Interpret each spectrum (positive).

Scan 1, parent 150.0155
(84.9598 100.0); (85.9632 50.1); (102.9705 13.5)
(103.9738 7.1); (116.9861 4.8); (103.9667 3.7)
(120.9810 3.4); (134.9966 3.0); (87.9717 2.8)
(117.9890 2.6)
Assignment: Likely inorganic or metal-containing ion. (p = 0.80). Observed at 1483 s.

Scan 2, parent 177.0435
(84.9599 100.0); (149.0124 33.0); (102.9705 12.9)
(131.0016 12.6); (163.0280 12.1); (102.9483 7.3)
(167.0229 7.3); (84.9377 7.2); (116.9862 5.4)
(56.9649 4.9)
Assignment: Reads as calcium adduct ion (CaC5H13O4+). (p = 0.90). Observed at 1483 s.

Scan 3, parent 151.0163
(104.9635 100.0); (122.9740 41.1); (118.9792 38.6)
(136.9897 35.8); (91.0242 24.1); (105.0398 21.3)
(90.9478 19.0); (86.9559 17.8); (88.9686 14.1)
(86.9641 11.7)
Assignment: Likely inorganic or metal-containing ion. (p = 0.80). Observed at 1483 s.

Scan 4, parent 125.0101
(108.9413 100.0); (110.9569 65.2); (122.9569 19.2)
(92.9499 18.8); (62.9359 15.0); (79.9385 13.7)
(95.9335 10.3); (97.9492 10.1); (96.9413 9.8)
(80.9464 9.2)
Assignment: Likely inorganic or metal-containing ion. (p = 0.80). Observed at 1484 s.

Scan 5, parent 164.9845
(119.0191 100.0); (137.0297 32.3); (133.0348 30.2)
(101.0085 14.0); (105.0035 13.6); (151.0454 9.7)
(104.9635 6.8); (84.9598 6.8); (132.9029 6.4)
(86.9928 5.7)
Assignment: Likely inorganic or metal-containing ion. A better scan would help confirm this. (p = 0.78). Observed at 1485 s.

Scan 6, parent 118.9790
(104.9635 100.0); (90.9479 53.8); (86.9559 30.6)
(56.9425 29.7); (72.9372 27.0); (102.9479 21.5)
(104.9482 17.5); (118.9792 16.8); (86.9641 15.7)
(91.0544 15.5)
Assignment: Likely inorganic or metal-containing ion. (p = 0.80). Observed at 1485 s.

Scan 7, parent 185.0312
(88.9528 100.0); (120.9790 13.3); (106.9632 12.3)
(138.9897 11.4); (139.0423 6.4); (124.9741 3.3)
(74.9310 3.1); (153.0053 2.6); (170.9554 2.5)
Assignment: Likely inorganic or metal-containing ion. (p = 0.80). Observed at 1485 s.

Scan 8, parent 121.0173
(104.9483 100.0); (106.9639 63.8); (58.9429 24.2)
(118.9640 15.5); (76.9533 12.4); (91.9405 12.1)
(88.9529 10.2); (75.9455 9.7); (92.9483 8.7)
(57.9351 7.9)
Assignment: Likely inorganic or metal-containing ion. (p = 0.80). Observed at 1487 s.

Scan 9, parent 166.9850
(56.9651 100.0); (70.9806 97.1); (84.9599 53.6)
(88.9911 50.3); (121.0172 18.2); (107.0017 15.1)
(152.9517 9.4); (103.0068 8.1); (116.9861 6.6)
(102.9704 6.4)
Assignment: Likely inorganic or metal-containing ion. (p = 0.80). Observed at 1487 s.

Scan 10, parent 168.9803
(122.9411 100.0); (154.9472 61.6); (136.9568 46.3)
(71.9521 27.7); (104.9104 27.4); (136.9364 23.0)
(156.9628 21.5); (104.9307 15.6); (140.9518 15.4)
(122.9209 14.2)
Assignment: Likely inorganic or metal-containing ion. (p = 0.80). Observed at 1487 s.

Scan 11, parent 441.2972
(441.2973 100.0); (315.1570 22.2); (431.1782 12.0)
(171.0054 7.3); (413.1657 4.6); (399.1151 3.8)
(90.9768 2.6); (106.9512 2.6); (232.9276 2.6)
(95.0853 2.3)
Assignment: C26H42NaO4+; most likely C26H42O4 as [M+Na]+. No structure assigned. (p = 0.76). Observed at 1487 s.
Assigned peaks: 95.0853: C7H11+ | 315.1570: C17H24NaO4+ | 441.2973: precursor
Possible structures for C26H42O4 [M+Na]+ (probability): Diisononyl phthalate, CC(C)CCCCCCOC(=O)c1ccccc1C(=O)OCCCCCCC(C)C: 0.39 | Bis(3,5,5-trimethylhexyl) phthalate, CC(CCOC(=O)c1ccccc1C(=O)OCCC(C)CC(C)(C)C)CC(C)(C)C: 0.05 | bis(2-ethylheptyl) benzene-1,2-dicarboxylate, CCCCCC(CC)COC(=O)c1ccccc1C(=O)OCC(CC)CCCCC: 0.04 | other: 0.52

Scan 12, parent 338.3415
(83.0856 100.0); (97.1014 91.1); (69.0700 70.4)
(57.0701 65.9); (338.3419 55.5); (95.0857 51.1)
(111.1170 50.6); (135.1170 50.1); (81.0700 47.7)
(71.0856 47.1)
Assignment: C22H44NO+; most likely C22H43NO as [M+H]+. No structure assigned. (p = 0.95). Observed at 1489 s.
Assigned peaks: 57.0701: C4H9+ | 69.0700: C5H9+ | 71.0856: C5H11+ | 81.0700: C6H9+ | 83.0856: C6H11+ | 95.0857: C7H11+ | 97.1014: C7H13+ | 111.1170: C8H15+ | 135.1170: C10H15+ | 338.3419: precursor

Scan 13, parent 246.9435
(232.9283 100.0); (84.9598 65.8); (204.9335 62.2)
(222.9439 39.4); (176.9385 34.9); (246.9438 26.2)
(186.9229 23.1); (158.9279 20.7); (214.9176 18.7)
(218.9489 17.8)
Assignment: Likely inorganic or metal-containing ion. (p = 0.80). Observed at 1489 s.

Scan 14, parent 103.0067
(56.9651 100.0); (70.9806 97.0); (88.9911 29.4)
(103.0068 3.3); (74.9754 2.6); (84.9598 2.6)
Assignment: Reads as calcium adduct ion (CaC2H7O2+). (p = 0.87). Observed at 1490 s.

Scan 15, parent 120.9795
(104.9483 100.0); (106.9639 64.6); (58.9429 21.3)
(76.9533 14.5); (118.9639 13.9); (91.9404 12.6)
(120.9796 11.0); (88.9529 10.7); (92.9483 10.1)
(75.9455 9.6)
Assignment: Likely inorganic or metal-containing ion. (p = 0.80). Observed at 1490 s.

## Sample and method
MS platform: Q Exactive HF
Study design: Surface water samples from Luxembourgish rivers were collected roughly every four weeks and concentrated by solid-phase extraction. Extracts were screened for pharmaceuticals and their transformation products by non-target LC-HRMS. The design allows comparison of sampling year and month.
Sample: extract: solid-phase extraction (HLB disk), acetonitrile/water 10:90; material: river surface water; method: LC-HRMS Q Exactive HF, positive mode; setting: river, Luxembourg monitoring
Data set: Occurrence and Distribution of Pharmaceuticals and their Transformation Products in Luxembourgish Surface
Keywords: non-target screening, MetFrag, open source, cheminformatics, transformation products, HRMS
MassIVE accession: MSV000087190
